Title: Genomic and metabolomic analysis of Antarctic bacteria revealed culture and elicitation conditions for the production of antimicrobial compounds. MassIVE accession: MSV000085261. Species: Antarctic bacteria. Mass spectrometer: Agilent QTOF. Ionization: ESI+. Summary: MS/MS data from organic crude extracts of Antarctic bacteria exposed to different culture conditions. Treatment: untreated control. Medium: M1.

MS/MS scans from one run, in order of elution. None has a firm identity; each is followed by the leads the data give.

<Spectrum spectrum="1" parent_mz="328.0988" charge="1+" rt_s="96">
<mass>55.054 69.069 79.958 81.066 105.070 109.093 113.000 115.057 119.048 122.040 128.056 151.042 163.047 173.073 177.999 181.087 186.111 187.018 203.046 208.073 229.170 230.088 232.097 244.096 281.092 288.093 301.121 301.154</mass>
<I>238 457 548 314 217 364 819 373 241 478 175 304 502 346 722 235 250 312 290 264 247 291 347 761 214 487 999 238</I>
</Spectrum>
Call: By mass alone: 105.070 C8H9+, 69.069 C5H9+, 55.054 C4H7+.

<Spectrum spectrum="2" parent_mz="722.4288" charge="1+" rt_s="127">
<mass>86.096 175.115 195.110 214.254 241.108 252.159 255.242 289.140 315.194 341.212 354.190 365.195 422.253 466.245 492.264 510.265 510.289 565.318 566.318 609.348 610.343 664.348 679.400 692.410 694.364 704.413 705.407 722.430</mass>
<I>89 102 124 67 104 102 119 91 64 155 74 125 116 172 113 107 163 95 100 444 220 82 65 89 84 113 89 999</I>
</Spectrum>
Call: Neutral losses: NH3 to 705.407. By mass alone: 86.096 C5H12N+. Commonly read as 86.096 (leucine or isoleucine immonium), though other structures fit.

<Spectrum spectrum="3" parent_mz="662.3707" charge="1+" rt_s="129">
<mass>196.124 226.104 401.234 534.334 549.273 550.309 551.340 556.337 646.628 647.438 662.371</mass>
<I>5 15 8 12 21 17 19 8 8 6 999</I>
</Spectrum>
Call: Tentative composition C31H53N5NaO9+. This ion alone may not settle the call. (p = 0.54).
Peak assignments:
662.371 precursor
549.273 C26H42N2NaO9+ loss of C5H11N3

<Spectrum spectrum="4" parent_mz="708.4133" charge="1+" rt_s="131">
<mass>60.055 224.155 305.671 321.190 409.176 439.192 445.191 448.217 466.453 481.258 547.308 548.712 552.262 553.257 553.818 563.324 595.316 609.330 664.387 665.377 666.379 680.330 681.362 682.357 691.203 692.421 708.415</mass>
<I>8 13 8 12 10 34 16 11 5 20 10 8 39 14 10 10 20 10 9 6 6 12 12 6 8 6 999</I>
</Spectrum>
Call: Tentative composition C32H63NNaO14+. This ion alone may not settle the call. (p = 0.62).
Peak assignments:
708.415 precursor
563.324 C24H51O14+ loss of C8H12NNa
552.262 C22H43NNaO13+ loss of C10H20O
547.308 C25H48NaO11+ loss of C7H15NO3
448.217 C18H35NNaO10+
445.191 C17H33O13+
321.190 C15H29O7+

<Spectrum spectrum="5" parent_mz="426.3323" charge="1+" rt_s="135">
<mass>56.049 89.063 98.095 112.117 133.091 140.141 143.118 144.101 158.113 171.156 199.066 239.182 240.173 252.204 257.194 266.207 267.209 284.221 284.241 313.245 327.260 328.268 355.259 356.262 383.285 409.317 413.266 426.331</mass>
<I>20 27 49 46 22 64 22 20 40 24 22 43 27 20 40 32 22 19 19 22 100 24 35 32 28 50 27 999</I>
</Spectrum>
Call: Tentative composition C23H44N3O4+. Possibly formed in the source. (p = 0.73).
Peak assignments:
426.331 precursor
383.285 C21H39N2O4+ loss of C2H5N
355.259 C19H35N2O4+ loss of C4H9N
327.260 C18H35N2O3+ loss of C5H9NO
313.245 C17H33N2O3+ loss of C6H11NO
284.221 C16H30NO3+ loss of C7H14N2O
267.209 C20H27+ loss of C3H17N3O4
266.207 C11H28N3O4+ loss of C12H16
252.204 C14H26N3O+ loss of C9H18O3
144.101 C7H14NO2+
143.118 C7H15N2O+
98.095 C6H12N+
56.049 C3H6N+

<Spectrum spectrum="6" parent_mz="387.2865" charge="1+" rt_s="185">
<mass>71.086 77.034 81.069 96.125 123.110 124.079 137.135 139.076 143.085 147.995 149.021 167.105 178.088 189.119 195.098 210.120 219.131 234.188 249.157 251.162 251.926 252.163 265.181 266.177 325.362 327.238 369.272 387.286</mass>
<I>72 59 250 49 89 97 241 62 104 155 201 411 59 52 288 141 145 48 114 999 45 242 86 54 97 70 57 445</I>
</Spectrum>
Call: Tentative composition C25H39O3+. (p = 0.53).
Peak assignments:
387.286 precursor
265.181 C16H25O3+ loss of C9H14
251.162 C15H23O3+ loss of C10H16
167.105 C10H15O2+
143.085 C11H11+
139.076 C8H11O2+
81.069 C6H9+
71.086 C5H11+

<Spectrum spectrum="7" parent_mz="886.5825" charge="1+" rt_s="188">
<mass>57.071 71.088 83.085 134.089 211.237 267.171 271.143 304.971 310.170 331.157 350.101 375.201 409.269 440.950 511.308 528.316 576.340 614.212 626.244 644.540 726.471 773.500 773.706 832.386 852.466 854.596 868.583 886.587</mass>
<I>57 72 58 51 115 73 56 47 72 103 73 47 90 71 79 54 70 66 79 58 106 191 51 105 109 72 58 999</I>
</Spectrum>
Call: By mass alone: 83.085 C6H11+, 57.071 C4H9+.

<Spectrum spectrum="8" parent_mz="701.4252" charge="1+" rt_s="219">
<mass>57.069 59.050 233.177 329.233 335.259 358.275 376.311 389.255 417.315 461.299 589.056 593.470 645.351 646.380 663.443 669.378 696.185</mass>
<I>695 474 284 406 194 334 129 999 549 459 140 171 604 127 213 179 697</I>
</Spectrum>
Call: By mass alone: 59.050 C3H7O+, 57.069 C4H9+.
